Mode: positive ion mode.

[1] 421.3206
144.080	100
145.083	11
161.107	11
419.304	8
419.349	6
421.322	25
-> C28H41N2O+; most likely C28H40N2O as [M+H]+. No structure assigned. Class: Indoles and derivatives. Eluted at 14.6 min.
Fragment ions: 421.322 C28H41N2O+ precursor; 161.107 C10H13N2+; 144.080 C10H10N+

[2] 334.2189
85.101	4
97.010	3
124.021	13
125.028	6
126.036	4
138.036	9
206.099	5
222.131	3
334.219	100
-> Tentative composition C20H32NOS+. Eluted at 13.9 min.
Fragment ions: 334.219 C20H32NOS+ precursor; 222.131 C13H20NS+; 206.099 C12H16NS+; 138.036 C7H8NS+; 126.036 C6H8NS+; 125.028 C6H7NS+•; 124.021 C6H6NS+; 97.010 C5H5S+; 85.101 C6H13+

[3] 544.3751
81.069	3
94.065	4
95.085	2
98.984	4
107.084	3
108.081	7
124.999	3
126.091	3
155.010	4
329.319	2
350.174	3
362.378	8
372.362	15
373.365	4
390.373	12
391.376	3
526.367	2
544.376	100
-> A weak lead: LPE O-24:4, C29H54NO6P, [M+H]+. Eluted at 14.4 min.
Fragment ions: 544.376 C29H55NO6P+ precursor; 390.373 C26H48NO+; 372.362 C26H46N+; 362.378 C25H48N+; 329.319 C24H41+; 155.010 C3H8O5P+; 126.091 C7H12NO+; 124.999 C2H6O4P+; 108.081 C7H10N+; 107.084 C8H11+; 98.984 H4O4P+; 95.085 C7H11+; 94.065 C6H8N+; 81.069 C6H9+

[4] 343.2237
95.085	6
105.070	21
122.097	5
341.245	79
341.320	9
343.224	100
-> The ion is C20H32NaO3+. This scan alone may not settle the call. Eluted at 14.3 min.

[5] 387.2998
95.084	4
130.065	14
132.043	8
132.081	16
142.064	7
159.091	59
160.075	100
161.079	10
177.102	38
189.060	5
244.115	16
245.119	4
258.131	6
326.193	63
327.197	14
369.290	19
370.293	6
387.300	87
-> C24H39N2O2+; most likely C24H38N2O2 as [M+H]+. No structure assigned. Class: Indoles and derivatives. Eluted at 13.8 min.
Possible structures for C24H38N2O2 [M+H]+ (probability): N-[2-(5-hydroxy-1H-indol-3-yl)ethyl]tetradecanamide, CCCCCCCCCCCCCC(=O)NCCc1c[nH]c2ccc(O)cc12 (in silico) (0.11); not listed (0.89)
Fragment ions: 387.300 C24H39N2O2+ precursor; 369.290 C24H37N2O+ (loss of H2O); 177.102 C10H13N2O+; 160.075 C10H10NO+; 159.091 C10H11N2+; 142.064 C10H8N+; 132.081 C9H10N+; 132.043 C8H6NO+; 130.065 C9H8N+; 95.084 C7H11+

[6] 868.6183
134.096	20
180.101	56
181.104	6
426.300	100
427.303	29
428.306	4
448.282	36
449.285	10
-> C54H82N3O6+; most likely C27H39NO3 as [2M+NH4]+. No structure assigned. This ion alone may not settle the call. Eluted at 14.0 min.
Fragment ions: 426.300 C27H40NO3+; 180.101 C10H14NO2+; 134.096 C9H12N+

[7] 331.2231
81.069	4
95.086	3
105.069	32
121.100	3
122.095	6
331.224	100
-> Tentative composition C19H32NaO3+. This ion alone may not settle the call. Eluted at 14.5 min.
Fragment ions: 331.224 C19H32NaO3+ precursor; 121.100 C9H13+; 105.069 C8H9+; 95.086 C7H11+; 81.069 C6H9+

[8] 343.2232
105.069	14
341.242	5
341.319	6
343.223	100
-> C20H32NaO3+; most likely C20H32O3 as [M+Na]+. No structure assigned. Eluted at 14.4 min.
Fragment ions: 343.223 C20H32NaO3+ precursor; 105.069 C8H9+

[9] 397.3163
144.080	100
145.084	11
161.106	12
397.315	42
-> Tentative formulas, best first: C21H41N4O3+, score 0.36. Small ions: 161.106 C10H13N2+, 144.080 C10H10N+. Eluted at 14.7 min.

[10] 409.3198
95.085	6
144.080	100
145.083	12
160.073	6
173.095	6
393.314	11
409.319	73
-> C27H41N2O+; most likely C27H40N2O as [M+H]+. No structure assigned. Eluted at 14.5 min.
Fragment ions: 409.319 C27H41N2O+ precursor; 173.095 C12H13O+; 144.080 C10H10N+; 95.085 C7H11+

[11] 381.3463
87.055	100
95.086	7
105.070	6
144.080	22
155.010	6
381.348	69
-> Tentative formulas, best first: C23H45N2O2+, score 0.83. If right, neutral C23H44N2O2, [M+H]+. If C23H45N2O2+: fragment formulas: 144.080 C10H10N+, 105.070 C8H9+, 95.086 C7H11+, 87.055 C3H7N2O+. Eluted at 14.6 min.

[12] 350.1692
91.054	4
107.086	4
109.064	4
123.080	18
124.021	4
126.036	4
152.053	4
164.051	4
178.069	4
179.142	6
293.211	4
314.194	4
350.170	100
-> Losses from the precursor: HCl to 314.194. Small ions: 107.086 C8H11+, 91.054 C7H7+. Often a marker: 91.054 (benzyl or tropylium); isomers are possible. Eluted at 14.7 min.

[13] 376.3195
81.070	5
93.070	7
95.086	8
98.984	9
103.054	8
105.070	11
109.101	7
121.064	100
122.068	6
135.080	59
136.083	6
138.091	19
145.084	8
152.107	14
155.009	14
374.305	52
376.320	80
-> Tentatively N-[2-(4-hydroxyphenyl)ethyl]hexadecanamide, CCCCCCCCCCCCCCCC(=O)NCCc1ccc(O)cc1 or a related isomer (C24H41NO2, [M+H]+). Eluted at 13.8 min.
Possible structures for C24H41NO2 [M+H]+ (probability): N-[2-(4-hydroxyphenyl)ethyl]hexadecanamide, CCCCCCCCCCCCCCCC(=O)NCCc1ccc(O)cc1 (0.18); not listed (0.82)
Fragment ions: 376.320 C24H42NO2+ precursor; 152.107 C9H14NO+; 138.091 C8H12NO+; 135.080 C9H11O+; 121.064 C8H9O+; 109.101 C8H13+; 105.070 C8H9+; 103.054 C8H7+; 95.086 C7H11+; 93.070 C7H9+; 81.070 C6H9+

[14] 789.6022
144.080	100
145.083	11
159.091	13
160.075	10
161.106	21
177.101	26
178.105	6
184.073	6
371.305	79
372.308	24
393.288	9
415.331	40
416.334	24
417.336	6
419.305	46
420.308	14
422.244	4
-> C52H77N4O2+; most likely C26H38N2O as [2M+H]+. No structure assigned. This ion alone may not settle the call. Eluted at 13.7 min.
Fragment ions: 419.305 C28H39N2O+; 415.331 C26H43N2O2+; 393.288 C26H37N2O+; 371.305 C24H39N2O+; 177.101 C10H13N2O+; 161.106 C10H13N2+; 160.075 C10H10NO+; 159.091 C10H11N2+; 144.080 C10H10N+

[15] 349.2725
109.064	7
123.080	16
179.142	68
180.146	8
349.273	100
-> Tentatively 12,15-Epoxy-13,14-dimethyleicosa-10,12,14-trienoic acid, CCCCCc1oc(C=CCCCCCCCCC(=O)O)c(C)c1C or a related isomer (C22H36O3, [M+H]+). Eluted at 14.5 min.
Possible structures for C22H36O3 [M+H]+ (probability): 12,15-Epoxy-13,14-dimethyleicosa-10,12,14-trienoic acid, CCCCCc1oc(C=CCCCCCCCCC(=O)O)c(C)c1C (0.38); 10-(4-octylfuran-3-yl)dec-8-enoic acid, CCCCCCCCc1cocc1CC=CCCCCCCC(=O)O (0.04); not listed (0.58)
Fragment ions: 349.273 C22H37O3+ precursor; 179.142 C12H19O+; 123.080 C8H11O+; 109.064 C7H9O+

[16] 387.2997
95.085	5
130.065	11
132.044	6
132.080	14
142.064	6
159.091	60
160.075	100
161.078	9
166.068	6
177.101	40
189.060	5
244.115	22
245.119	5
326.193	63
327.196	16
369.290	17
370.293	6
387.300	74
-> C24H39N2O2+; most likely C24H38N2O2 as [M+H]+. No structure assigned. Class: Indoles and derivatives. Eluted at 13.7 min.
Possible structures for C24H38N2O2 [M+H]+ (probability): N-[2-(5-hydroxy-1H-indol-3-yl)ethyl]tetradecanamide, CCCCCCCCCCCCCC(=O)NCCc1c[nH]c2ccc(O)cc12 (in silico) (0.11); not listed (0.89)
Fragment ions: 387.300 C24H39N2O2+ precursor; 369.290 C24H37N2O+ (loss of H2O); 177.101 C10H13N2O+; 160.075 C10H10NO+; 159.091 C10H11N2+; 142.064 C10H8N+; 132.080 C9H10N+; 132.044 C8H6NO+; 130.065 C9H8N+; 95.085 C7H11+

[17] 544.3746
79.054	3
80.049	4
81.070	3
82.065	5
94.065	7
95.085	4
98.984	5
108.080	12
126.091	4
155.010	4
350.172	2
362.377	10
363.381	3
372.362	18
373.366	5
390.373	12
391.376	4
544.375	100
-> A weak lead: LPE O-24:4, C29H54NO6P, [M+H]+. Eluted at 14.4 min.
Fragment ions: 544.375 C29H55NO6P+ precursor; 390.373 C26H48NO+; 372.362 C26H46N+; 362.377 C25H48N+; 350.172 C15H29NO6P+; 155.010 C3H8O5P+; 126.091 C7H12NO+; 108.080 C7H10N+; 98.984 H4O4P+; 95.085 C7H11+; 94.065 C6H8N+; 82.065 C5H8N+; 81.070 C6H9+; 80.049 C5H6N+; 79.054 C6H7+

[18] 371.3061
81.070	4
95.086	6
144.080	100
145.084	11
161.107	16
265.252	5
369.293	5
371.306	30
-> Likely tryptamine-C14:0, CCCCCCCCCCCCCC(=O)NCCc1c[nH]c2ccccc12 or a close isomer (C24H38N2O, [M+H]+). Class: Indoles and derivatives. Eluted at 14.3 min.
Possible structures for C24H38N2O [M+H]+ (probability): tryptamine-C14:0, CCCCCCCCCCCCCC(=O)NCCc1c[nH]c2ccccc12 (0.23); not listed (0.77)
Fragment ions: 371.306 C24H39N2O+ precursor; 265.252 C18H33O+; 161.107 C10H13N2+; 144.080 C10H10N+; 95.086 C7H11+; 81.070 C6H9+

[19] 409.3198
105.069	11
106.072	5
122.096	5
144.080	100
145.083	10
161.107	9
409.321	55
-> C27H41N2O+; most likely C27H40N2O as [M+H]+. No structure assigned. Class: Indoles and derivatives. Eluted at 14.7 min.
Fragment ions: 409.321 C27H41N2O+ precursor; 161.107 C10H13N2+; 144.080 C10H10N+; 122.096 C8H12N+; 105.069 C8H9+

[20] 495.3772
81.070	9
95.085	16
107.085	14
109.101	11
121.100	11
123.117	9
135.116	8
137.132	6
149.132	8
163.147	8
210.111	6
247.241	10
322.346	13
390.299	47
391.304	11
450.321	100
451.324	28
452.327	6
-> Tentative composition C28H51N2O5+. Eluted at 14.1 min.
Fragment ions: 450.321 C26H44NO5+ (loss of C2H7N); 390.299 C24H40NO3+; 322.346 C22H44N+; 247.241 C18H31+; 210.111 C11H16NO3+; 163.147 C12H19+; 149.132 C11H17+; 137.132 C10H17+; 135.116 C10H15+; 123.117 C9H15+; 121.100 C9H13+; 109.101 C8H13+; 107.085 C8H11+; 95.085 C7H11+; 81.070 C6H9+

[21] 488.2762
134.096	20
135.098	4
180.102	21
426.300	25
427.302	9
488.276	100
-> The ion is C26H43KNO5+. This ion alone may not settle the call. Eluted at 14.1 min.
Fragment ions: 488.276 C26H43KNO5+ precursor; 180.102 C10H14NO2+; 134.096 C9H12N+

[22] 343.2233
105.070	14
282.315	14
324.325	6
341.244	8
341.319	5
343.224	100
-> Tentative composition C20H32NaO3+. Eluted at 14.4 min.

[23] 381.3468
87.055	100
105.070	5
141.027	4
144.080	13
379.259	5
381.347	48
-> Tentative formulas, best first: C23H45N2O2+, score 0.84. If right, neutral C23H44N2O2, [M+H]+. If C23H45N2O2+: fragment formulas: 144.080 C10H10N+, 105.070 C8H9+, 87.055 C3H7N2O+. Eluted at 14.6 min.

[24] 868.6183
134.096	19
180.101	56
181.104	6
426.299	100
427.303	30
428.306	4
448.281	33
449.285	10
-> C54H82N3O6+; most likely C27H39NO3 as [2M+NH4]+. No structure assigned. This ion alone may not settle the call. Eluted at 13.9 min.
Fragment ions: 426.299 C27H40NO3+; 180.101 C10H14NO2+; 134.096 C9H12N+

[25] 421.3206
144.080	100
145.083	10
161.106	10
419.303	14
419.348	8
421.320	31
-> C28H41N2O+; most likely C28H40N2O as [M+H]+. No structure assigned. Class: Indoles and derivatives. Eluted at 14.6 min.
Fragment ions: 421.320 C28H41N2O+ precursor; 161.106 C10H13N2+; 144.080 C10H10N+

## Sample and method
Organism: Callyspongia (sponge)
Study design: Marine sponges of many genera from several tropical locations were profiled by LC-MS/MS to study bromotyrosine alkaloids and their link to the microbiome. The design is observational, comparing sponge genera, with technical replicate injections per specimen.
Setting: Solomon Islands
Extract: dichloromethane-methanol (1:1)
Material: frozen sponge tissue
Method: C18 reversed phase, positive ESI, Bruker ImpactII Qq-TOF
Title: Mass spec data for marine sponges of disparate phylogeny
Tags: Marine sponge, Natural products
